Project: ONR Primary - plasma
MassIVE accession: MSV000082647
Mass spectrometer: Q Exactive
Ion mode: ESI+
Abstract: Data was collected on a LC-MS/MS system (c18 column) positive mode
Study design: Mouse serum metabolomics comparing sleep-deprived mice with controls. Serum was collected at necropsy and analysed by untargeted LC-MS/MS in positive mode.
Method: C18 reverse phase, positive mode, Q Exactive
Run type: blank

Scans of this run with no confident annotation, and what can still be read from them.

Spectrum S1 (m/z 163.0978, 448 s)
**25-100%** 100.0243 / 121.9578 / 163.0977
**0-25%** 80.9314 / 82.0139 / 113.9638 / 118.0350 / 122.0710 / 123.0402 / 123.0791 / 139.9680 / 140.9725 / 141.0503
Ion formula probably C8H11N4+. This spectrum alone may not be enough to confirm it. Some main peaks are unassigned, so the spectrum may be mixed.

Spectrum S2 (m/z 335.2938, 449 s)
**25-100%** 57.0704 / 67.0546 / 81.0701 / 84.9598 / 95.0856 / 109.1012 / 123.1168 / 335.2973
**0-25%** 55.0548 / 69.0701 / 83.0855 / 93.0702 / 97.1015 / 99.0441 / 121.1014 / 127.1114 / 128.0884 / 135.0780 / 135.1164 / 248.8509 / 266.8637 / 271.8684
Tentative formulas, best first: C22H39O2+, score 0.75. Under C22H39O2+: peaks explained: 135.1164 C10H15+, 127.1114 C8H15O+, 123.1168 C9H15+, 121.1014 C9H13+, 109.1012 C8H13+, 99.0441 C5H7O2+, 97.1015 C7H13+, 95.0856 C7H11+, 93.0702 C7H9+, 83.0855 C6H11+, 81.0701 C6H9+, 69.0701 C5H9+, 67.0546 C5H7+, 57.0704 C4H9+, 55.0548 C4H7+.

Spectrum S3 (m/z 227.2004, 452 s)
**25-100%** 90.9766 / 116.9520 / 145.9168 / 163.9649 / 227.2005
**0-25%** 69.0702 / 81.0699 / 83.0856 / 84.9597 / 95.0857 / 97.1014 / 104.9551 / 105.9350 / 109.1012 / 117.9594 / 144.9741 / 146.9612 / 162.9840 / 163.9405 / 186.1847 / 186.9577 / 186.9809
Ion formula probably C14H27O2+. Some main peaks are unassigned, so the spectrum may be mixed.

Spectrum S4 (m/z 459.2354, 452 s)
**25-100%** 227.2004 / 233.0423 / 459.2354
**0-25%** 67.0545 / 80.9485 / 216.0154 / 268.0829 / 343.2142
Ion formula probably C24H36NaO7+.
Fragment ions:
67.0545: C5H7+
227.2004: C14H27O2+
233.0423: C10H10NaO5+
459.2354: C24H36NaO7+ precursor

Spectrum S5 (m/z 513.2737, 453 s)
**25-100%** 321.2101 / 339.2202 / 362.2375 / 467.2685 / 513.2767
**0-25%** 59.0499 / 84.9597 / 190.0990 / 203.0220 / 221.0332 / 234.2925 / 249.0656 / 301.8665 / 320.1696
Neutral losses: CH2O2 to 467.2685. Tentative formulas, best first: C24H41N4O6S+, score 0.08.

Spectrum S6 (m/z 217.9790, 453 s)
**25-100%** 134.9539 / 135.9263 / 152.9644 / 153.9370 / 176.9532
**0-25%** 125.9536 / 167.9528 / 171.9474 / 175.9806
Reads as inorganic or metal-containing ion.

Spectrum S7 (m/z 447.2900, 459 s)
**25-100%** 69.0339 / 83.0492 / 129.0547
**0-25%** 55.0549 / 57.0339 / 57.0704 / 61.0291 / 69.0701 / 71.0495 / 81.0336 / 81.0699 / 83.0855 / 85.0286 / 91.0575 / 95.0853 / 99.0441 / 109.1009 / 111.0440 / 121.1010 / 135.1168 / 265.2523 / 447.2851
Tentative formulas, best first: C30H39O3+, score 0.79. Under C30H39O3+: fragment formulas: 265.2523 C18H33O+, 135.1168 C10H15+, 129.0547 C6H9O3+, 121.1010 C9H13+, 111.0440 C6H7O2+, 109.1009 C8H13+, 99.0441 C5H7O2+, 95.0853 C7H11+, 85.0286 C4H5O2+, 83.0855 C6H11+, 83.0492 C5H7O+, 81.0699 C6H9+, 81.0336 C5H5O+, 71.0495 C4H7O+, 69.0701 C5H9+, 69.0339 C4H5O+, 61.0291 C2H5O2+, 57.0704 C4H9+, 57.0339 C3H5O+, 55.0549 C4H7+.

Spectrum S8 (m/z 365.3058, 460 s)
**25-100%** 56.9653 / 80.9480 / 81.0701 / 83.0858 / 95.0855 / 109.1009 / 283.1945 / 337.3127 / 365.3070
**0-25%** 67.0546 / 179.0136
Ion formula probably C23H41O3+.
Fragment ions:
67.0546: C5H7+
81.0701: C6H9+
83.0858: C6H11+
95.0855: C7H11+
109.1009: C8H13+
365.3070: C23H41O3+ precursor
